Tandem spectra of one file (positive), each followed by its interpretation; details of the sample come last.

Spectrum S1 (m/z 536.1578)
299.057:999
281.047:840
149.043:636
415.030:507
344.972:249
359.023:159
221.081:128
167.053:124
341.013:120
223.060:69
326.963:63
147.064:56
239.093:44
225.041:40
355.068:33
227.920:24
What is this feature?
Reads as siloxane background ion. Observed at 307 s.

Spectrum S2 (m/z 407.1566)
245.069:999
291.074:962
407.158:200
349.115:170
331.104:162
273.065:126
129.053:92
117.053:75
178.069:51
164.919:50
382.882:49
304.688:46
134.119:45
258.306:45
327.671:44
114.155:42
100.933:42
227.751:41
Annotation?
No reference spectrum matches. Tentative formulas, best first: C18H23N4O7+, score 0.25. Observed at 310 s.

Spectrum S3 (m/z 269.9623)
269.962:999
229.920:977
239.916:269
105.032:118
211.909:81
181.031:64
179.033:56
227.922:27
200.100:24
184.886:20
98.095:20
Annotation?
Reads as inorganic or metal-containing ion. Observed at 439 s.

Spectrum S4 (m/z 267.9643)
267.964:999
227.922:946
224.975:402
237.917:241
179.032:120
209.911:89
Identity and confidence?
Reads as inorganic or metal-containing ion. Observed at 462 s.

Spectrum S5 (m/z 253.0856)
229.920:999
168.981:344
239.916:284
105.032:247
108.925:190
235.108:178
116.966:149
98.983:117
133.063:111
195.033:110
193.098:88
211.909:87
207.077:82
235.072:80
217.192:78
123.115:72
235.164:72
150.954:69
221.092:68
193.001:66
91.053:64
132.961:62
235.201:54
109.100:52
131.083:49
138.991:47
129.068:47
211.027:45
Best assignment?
Ion formula probably C16H13O3+. Another ion of the same compound would help confirm this. Observed at 464 s.

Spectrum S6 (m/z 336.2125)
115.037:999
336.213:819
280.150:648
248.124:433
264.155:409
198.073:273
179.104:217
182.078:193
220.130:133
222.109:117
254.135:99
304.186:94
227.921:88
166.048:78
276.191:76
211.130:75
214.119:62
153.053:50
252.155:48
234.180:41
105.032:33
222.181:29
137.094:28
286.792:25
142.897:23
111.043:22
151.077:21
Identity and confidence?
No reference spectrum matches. Tentative formulas, best first: C14H30N3O6+, score 0.26. Precursor loses C4H8 to 280.150. Observed at 513 s.

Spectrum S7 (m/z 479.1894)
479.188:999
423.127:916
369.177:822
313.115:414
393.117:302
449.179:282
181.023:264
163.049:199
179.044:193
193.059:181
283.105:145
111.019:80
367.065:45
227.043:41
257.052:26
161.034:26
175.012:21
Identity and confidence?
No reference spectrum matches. No confident formula. Precursor loses CH2O to 449.179, C4H8 to 423.127. Fragments with one fitting formula: 111.019 C4H3N2O2+. Observed at 555 s.

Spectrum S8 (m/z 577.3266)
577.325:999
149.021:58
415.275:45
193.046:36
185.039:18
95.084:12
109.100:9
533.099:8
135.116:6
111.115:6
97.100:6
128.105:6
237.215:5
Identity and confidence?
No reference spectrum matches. No confident formula. Precursor loses C6H10O5 to 415.275. Fragments with one fitting formula: 97.100 C7H13+. Observed at 558 s.

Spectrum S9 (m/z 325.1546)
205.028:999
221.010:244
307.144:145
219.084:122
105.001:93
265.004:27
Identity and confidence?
Ion formula probably C19H21N2O3+. A better scan would help confirm this. Much of the strong signal is not assigned to this ion. Observed at 576 s.

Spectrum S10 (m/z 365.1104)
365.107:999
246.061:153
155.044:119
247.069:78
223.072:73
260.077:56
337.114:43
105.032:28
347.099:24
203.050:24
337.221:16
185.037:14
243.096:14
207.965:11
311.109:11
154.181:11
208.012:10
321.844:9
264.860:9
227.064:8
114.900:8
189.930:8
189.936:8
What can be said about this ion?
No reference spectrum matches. No confident formula. Precursor loses H2O to 347.099. Fragments with one fitting formula: 155.044 C6H7N2O3+. Observed at 595 s.

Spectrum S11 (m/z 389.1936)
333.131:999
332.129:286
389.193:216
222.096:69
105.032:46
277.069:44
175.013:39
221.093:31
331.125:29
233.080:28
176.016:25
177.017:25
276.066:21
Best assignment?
Ion formula probably C20H30NaO6+. Observed at 616 s.
Annotated peaks: 277.069: C12H14NaO6+ (C8H16 lost) | 333.131: C16H22NaO6+ (C4H8 lost) | 389.193: precursor

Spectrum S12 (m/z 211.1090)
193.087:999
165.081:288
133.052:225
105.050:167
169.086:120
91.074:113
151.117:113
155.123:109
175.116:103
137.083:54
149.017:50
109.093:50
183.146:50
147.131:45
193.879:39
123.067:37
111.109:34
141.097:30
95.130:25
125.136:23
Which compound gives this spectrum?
Ion formula probably C8H20O4P+. A better scan would help confirm this. Much of the strong signal is not assigned to this ion. Observed at 627 s.

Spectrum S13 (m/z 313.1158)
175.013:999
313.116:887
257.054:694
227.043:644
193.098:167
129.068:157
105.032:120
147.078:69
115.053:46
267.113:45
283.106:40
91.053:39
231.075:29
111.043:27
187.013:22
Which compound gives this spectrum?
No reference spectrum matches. Tentative formulas, best first: C15H18N2NaO4+, score 0.17. Precursor loses C4H8 to 257.054. Observed at 637 s.

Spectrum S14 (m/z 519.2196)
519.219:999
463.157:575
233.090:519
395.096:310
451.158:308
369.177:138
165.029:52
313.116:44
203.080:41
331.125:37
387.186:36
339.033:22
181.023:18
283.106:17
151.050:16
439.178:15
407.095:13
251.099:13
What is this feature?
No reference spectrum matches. No confident formula. Precursor loses C4H8 to 463.157, C5H8 to 451.158. Observed at 669 s.

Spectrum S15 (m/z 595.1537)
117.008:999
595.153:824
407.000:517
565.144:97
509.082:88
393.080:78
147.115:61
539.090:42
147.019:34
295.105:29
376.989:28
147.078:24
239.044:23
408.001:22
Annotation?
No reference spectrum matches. Tentative formulas, best first: C27H28N2NaO12+, score 0.19. Observed at 684 s.

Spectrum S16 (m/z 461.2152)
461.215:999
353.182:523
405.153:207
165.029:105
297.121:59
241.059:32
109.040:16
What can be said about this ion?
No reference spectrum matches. No confident formula. Precursor loses C4H8 to 405.153. Observed at 692 s.

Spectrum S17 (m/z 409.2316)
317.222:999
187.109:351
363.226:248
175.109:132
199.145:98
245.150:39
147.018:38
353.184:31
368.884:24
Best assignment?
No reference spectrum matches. Tentative formulas, best first: C19H34N2NaO6+, score 0.19. Precursor loses CH2O2 to 363.226. Observed at 694 s.

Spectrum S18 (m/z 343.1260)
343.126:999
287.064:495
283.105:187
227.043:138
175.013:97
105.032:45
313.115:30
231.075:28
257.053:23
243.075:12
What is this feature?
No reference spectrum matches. No confident formula. Precursor loses C4H8 to 287.064, C2H4O2 to 283.105. Observed at 724 s.

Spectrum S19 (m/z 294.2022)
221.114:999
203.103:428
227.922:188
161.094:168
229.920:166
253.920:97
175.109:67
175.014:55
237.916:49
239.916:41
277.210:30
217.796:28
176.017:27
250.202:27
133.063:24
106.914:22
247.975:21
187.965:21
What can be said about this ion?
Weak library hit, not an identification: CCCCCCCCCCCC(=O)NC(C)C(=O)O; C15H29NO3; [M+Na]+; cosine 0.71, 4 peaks. No confident formula. Observed at 728 s.

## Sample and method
Source: Homo sapiens
MS platform: LTQ Orbitrap Velos
Sample: extract: MPLEx chloroform/methanol, organic phase (lipids); method: lipidomics LC-MS/MS, positive mode, C18 column, LTQ Orbitrap Velos; treatment: pandemic H1N1 influenza virus (Cal04); strain: Calu-3; time: 48 h; material: cultured lung cells, lipid extract
Data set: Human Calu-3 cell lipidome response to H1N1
